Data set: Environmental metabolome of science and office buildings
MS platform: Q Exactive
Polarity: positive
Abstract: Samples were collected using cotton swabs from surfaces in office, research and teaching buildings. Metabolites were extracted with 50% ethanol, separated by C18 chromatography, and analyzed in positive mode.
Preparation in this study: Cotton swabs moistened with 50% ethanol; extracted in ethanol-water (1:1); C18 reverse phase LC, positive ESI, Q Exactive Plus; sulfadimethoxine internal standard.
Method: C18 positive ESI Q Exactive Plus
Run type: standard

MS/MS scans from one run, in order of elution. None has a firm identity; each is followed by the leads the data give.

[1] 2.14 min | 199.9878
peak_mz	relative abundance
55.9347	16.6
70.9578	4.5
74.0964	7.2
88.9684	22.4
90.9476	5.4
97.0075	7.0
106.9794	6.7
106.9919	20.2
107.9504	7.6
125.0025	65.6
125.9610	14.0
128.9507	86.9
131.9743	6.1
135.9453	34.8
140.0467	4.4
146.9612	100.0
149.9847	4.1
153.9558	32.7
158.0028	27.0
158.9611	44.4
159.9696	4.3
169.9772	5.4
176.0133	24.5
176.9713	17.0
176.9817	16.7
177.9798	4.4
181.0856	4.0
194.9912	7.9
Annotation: Probably not a sample metabolite as such: iron adduct ion, FeC5H8N2O3+.

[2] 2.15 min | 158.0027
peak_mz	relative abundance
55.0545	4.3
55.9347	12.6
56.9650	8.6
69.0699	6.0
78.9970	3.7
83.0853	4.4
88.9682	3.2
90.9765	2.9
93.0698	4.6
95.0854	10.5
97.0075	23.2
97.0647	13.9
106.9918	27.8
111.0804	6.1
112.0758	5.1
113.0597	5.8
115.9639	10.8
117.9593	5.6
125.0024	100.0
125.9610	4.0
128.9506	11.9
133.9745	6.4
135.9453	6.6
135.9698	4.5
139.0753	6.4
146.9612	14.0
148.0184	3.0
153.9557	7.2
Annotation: No confident match or formula.

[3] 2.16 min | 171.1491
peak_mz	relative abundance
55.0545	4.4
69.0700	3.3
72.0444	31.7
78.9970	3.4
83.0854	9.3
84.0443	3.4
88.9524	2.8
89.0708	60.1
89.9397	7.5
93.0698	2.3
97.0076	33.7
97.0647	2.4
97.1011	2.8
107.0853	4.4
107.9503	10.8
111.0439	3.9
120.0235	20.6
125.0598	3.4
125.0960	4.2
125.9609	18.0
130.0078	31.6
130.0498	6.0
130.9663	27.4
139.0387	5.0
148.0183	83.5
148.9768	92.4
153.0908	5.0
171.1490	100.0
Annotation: Tentative composition C9H19N2O+. This scan alone may not settle the call. Some main peaks are unassigned, so the spectrum may be mixed.

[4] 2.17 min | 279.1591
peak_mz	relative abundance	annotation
57.0701	11.8	C4H9+
69.0701	2.6
71.0855	3.3
80.9479	7.4
81.0698	4.1	C6H9+
95.0853	3.2
99.0811	2.1
107.0856	2.5
109.0649	2.8
109.1012	2.5
149.0232	100.0	C8H5O3+
150.0260	3.1
151.1117	2.4
167.0335	8.3	C8H7O4+
211.0752	3.4
214.9221	2.7
218.9288	3.1
219.0567	9.2
228.9131	2.4
236.9395	2.1
237.0896	2.5
237.9117	2.7
256.9068	4.0
261.1837	2.1
273.9185	2.6
274.9201	2.9
Annotation: Tentatively MEHP, CCCCC(CC)COC(=O)c1ccccc1C(=O)O or a related isomer (C16H22O4, [M+H]+). Class: Benzene and substituted derivatives.
Chance of each structure for C16H22O4 [M+H]+: 0.30 Dibutyl phthalate, CCCCOC(=O)c1ccccc1C(=O)OCCCC; 0.07 MEHP, CCCCC(CC)COC(=O)c1ccccc1C(=O)O; 0.05 Diisobutyl phthalate, CC(C)COC(=O)c1ccccc1C(=O)OCC(C)C; 0.58 not listed

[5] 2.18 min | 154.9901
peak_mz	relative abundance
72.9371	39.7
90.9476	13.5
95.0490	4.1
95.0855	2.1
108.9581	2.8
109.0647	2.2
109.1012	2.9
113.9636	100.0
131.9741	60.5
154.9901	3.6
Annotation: Likely inorganic or metal-containing ion.

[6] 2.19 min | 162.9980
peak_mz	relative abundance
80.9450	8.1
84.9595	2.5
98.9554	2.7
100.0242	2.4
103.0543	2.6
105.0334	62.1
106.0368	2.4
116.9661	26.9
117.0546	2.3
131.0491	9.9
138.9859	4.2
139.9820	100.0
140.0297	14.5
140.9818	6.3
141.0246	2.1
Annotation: Likely inorganic or metal-containing ion. This scan alone may not settle the call.

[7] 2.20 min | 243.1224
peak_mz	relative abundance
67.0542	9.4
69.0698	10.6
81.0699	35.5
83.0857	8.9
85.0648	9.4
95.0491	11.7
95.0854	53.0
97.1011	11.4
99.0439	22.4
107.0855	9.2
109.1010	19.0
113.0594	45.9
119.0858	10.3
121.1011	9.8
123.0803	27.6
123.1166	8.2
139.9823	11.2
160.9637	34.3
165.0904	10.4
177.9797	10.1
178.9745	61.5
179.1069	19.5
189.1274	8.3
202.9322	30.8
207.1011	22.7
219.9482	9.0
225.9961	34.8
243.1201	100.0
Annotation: Losses from the precursor: 2 H2O to 207.1011, CH2O2 + H2O to 179.1069, C6H10O5 to 81.0699. Low-mass fragments fit 123.1166 C9H15+, 123.0803 C8H11O+, 121.1011 C9H13+, 119.0858 C9H11+, 113.0594 C6H9O2+, 109.1010 C8H13+, 107.0855 C8H11+, 99.0439 C5H7O2+, 97.1011 C7H13+, 95.0854 C7H11+, 95.0491 C6H7O+, 85.0648 C5H9O+, 83.0857 C6H11+, 81.0699 C6H9+, 69.0698 C5H9+, 67.0542 C5H7+.

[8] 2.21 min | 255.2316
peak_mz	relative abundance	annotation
57.0701	57.0	C4H9+
67.0543	21.1	C5H7+
69.0699	49.8	C5H9+
71.0856	44.8	C5H11+
81.0698	47.7	C6H9+
83.0487	18.9	C5H7O+
83.0854	33.3	C6H11+
85.1010	29.3	C6H13+
93.0698	31.8	C7H9+
95.0854	63.5	C7H11+
97.0647	26.4	C6H9O+
97.1011	36.6	C7H13+
99.0438	23.5	C5H7O2+
107.0854	36.8	C8H11+
109.1012	41.5	C8H13+
111.0802	28.4	C7H11O+
121.1008	31.3	C9H13+
123.1167	22.3	C9H15+
130.1588	25.2
135.1167	32.4	C10H15+
149.1322	23.2
212.1066	100.0
213.9227	29.8
219.2101	24.6	C16H27+
232.9336	30.7
237.1845	20.5
237.2214	25.2	C16H29O+
238.0861	50.6
Annotation: The ion is C16H31O2+.
